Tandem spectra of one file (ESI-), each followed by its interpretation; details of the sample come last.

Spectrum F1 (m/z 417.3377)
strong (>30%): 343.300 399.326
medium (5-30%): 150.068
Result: Tentative composition C27H45O3-. Observed at 10.6 min.
Peak assignments: m/z 343.300 C24H39O-; m/z 399.326 C27H43O2-

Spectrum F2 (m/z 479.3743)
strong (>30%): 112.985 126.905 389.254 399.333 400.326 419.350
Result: Tentative composition C29H51O5-. This scan alone may not settle the call. Some main peaks are unassigned, so the spectrum may be mixed. Observed at 10.6 min.

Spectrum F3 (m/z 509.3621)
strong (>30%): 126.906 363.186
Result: Tentative composition C33H49O4-. This scan alone may not settle the call. Some main peaks are unassigned, so the spectrum may be mixed. Observed at 10.7 min.

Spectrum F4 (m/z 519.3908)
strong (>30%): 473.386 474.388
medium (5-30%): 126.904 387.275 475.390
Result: Tentative composition C28H55O8-. This scan alone may not settle the call. Observed at 10.7 min.
Peak assignments: m/z 387.275 C21H39O6-; m/z 473.386 C27H53O6-

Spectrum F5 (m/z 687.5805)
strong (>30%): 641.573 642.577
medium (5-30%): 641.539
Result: Reads as inorganic or metal-containing ion. Observed at 10.7 min.

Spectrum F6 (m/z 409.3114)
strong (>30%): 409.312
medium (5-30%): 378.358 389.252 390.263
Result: Tentative composition C28H41O2-. Observed at 10.7 min.

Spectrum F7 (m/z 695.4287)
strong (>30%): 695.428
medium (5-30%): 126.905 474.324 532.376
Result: Tentative composition C40H59N2O8-. This scan alone may not settle the call. Observed at 10.7 min.

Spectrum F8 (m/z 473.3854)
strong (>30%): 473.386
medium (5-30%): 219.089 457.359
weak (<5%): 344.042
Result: The ion is C27H53O6-. This scan alone may not settle the call. Observed at 10.7 min.

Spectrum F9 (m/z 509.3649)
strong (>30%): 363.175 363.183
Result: Tentative composition C33H49O4-. This scan alone may not settle the call. Some main peaks are unassigned, so the spectrum may be mixed. Observed at 10.8 min.

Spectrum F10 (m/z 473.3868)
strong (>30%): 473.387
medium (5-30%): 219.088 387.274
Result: The ion is C27H53O6-. This scan alone may not settle the call. Observed at 10.8 min.
Peak assignments: m/z 219.088 C9H15O6-; m/z 387.274 C21H39O6-; m/z 473.387 C27H53O6- precursor

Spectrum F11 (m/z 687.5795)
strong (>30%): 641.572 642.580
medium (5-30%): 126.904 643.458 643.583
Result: Reads as inorganic or metal-containing ion. Observed at 10.8 min.

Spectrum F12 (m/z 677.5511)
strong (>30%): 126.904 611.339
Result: Reads as inorganic or metal-containing ion. Observed at 10.8 min.

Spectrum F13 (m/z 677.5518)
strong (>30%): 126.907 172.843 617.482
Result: Reads as inorganic or metal-containing ion. This scan alone may not settle the call. Observed at 10.9 min.

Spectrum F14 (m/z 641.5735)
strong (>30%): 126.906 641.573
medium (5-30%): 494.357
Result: Tentative composition C39H77O6-. This scan alone may not settle the call. Observed at 10.9 min.

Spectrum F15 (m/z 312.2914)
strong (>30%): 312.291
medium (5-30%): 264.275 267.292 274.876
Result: Tentative composition C19H38NO2-. Observed at 10.9 min.

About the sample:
Sample origin: Asparagopsis taxiformis
Instrument: Bruker timsTOF
Material: gametophyte thalli
Time: Summer
Sampling year: 2023
This injection: fractiontype: B'
Title: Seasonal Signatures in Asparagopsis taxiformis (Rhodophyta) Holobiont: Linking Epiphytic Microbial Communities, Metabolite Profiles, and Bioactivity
